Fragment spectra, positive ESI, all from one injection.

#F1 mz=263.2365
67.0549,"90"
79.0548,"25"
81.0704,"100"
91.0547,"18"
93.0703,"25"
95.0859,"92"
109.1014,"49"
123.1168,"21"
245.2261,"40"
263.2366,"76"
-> Composition C18H31O+; not identified further. Class: Fatty Acyls. (p = 1.00). Energy setting: 27.5.

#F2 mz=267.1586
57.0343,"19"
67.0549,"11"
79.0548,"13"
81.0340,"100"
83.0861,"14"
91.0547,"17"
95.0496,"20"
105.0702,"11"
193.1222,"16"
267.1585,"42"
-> C15H23O4+; most likely C15H22O4 as [M+H]+. No structure assigned. (p = 0.75). Energy setting: 27.5.
Candidates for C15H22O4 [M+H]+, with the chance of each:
O=C(CCCCCCCc1ccco1)OCC1CO1 (in silico), p=0.14
none of these, p=0.86

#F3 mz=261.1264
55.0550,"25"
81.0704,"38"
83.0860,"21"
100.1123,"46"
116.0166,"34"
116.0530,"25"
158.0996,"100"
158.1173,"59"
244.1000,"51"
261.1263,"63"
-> [M+H]+ of C11H20N2O3S; a weak lead is 2-[(2-pentyl-1,3-thiazolidine-4-carbonyl)amino]acetic acid, CCCCCC1NC(C(=O)NCC(=O)O)CS1 or something close to it. Class: Carboxylic acids and derivatives. (p = 0.64). Energy setting: 27.5.
Candidates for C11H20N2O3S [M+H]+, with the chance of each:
2-[(2-pentyl-1,3-thiazolidine-4-carbonyl)amino]acetic acid, CCCCCC1NC(C(=O)NCC(=O)O)CS1, p=0.64
none of these, p=0.36

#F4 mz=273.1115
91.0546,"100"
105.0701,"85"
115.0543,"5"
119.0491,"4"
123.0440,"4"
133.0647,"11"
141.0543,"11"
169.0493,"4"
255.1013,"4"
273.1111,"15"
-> C16H17O4+; most likely C16H16O4 as [M+H]+. No structure assigned. Class: Linear 1,3-diarylpropanoids. (p = 0.97). Energy setting: 27.5.
Candidates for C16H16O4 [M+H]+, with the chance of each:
2',6'-dihydroxy-4'-methoxydihydrochalcone, COc1cc(O)c(C(=O)CCc2ccccc2)c(O)c1, p=0.30
none of these, p=0.70

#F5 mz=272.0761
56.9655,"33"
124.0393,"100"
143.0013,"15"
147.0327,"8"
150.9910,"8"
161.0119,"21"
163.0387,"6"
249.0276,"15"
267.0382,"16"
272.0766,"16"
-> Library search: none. Formula: undetermined. Fragments with one fitting formula: 124.0393 C6H6NO2+. Energy setting: 27.5.

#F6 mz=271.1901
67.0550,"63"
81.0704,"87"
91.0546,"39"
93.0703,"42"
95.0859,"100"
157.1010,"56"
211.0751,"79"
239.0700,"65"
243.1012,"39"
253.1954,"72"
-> C15H27O4+; most likely C15H26O4 as [M+H]+. No structure assigned. (p = 0.78). Energy setting: 27.5.

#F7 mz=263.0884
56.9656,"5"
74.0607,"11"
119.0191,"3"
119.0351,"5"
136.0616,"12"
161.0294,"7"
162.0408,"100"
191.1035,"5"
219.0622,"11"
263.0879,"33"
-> C10H11N6O3+; most likely C10H10N6O3 as [M+H]+. No structure assigned. Class: Carboxylic acids and derivatives. (p = 0.77). Energy setting: 27.5.
Candidates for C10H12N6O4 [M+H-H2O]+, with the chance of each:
3-hydroxy-2-(7H-purin-6-ylcarbamoylamino)butanoic acid, CC(O)C(NC(=O)Nc1ncnc2nc[nH]c12)C(=O)O, p=0.11
none of these, p=0.89

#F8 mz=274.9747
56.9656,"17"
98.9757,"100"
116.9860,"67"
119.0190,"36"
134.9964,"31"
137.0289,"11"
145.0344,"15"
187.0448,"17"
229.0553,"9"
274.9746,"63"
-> Reads as inorganic or metal-containing ion. (p = 0.80). Energy setting: 27.5.

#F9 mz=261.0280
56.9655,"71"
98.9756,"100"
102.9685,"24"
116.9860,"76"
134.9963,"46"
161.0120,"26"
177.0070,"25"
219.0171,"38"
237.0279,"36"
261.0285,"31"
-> Reads as calcium adduct ion (CaC8H13O7+). (p = 0.66). Energy setting: 27.5.

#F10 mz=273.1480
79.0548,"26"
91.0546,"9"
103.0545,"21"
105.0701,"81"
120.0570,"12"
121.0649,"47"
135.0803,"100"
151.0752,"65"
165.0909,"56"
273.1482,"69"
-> [M+H]+ of C17H20O3; best candidate, uncertain: COc1cccc(CCc2cc(OC)cc(OC)c2)c1. Class: Stilbenes. (p = 0.65). Energy setting: 27.5.
Candidates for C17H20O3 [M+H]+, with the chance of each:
COc1cccc(CCc2cc(OC)cc(OC)c2)c1, p=0.65
COc1cccc(CCc2ccc(OC)c(OC)c2)c1, p=0.08
none of these, p=0.27

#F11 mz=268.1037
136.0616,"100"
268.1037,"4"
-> [M+H]+ of C10H13N5O4; a weak lead is Adenosine, Nc1ncnc2c1ncn2C1OC(CO)C(O)C1O or something close to it. (p = 0.52). Energy setting: 27.5.
Candidates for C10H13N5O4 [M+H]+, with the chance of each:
Adenosine, Nc1ncnc2c1ncn2C1OC(CO)C(O)C1O, p=0.30
2-(hydroxymethyl)-5-(2-imino-1H-purin-9-yl)oxolane-3,4-diol, N=c1nc2c(c[nH]1)ncn2C1OC(CO)C(O)C1O, p=0.05
none of these, p=0.65

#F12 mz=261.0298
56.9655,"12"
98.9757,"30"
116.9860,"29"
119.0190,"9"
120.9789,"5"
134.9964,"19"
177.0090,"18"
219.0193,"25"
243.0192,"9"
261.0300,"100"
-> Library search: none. Candidate ion formulas, none certain: C8H11ClN4O2P+ (score 0.17, explains 55%). Losses from the precursor: H2O to 243.0192, C2H2O to 219.0193. Energy setting: 27.5.

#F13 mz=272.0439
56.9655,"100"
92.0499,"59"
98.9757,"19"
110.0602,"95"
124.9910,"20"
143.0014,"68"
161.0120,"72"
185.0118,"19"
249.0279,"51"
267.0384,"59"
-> Reads as calcium adduct ion (CaC9H14NO6+). (p = 0.83). Energy setting: 27.5.

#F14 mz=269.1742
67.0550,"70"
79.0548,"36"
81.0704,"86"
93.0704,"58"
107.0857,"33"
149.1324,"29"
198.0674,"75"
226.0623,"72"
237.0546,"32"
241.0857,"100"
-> Tentative composition C15H25O4+. (p = 0.87). Energy setting: 27.5.

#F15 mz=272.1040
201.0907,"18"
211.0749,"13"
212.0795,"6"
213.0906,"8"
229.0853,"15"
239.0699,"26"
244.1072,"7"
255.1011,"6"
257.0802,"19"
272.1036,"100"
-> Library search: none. Candidate ion formulas, none certain: C12H19NO4P+ (score 0.71, explains 70%). The first would be C12H18NO4P as [M+H]+. Energy setting: 27.5.

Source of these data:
Study organism: Dioscorea bulbifera
Instrument: Q Exactive
Title: Reference metabolome of Dioscorea bulbifera, several tissues, redundant spectra removed
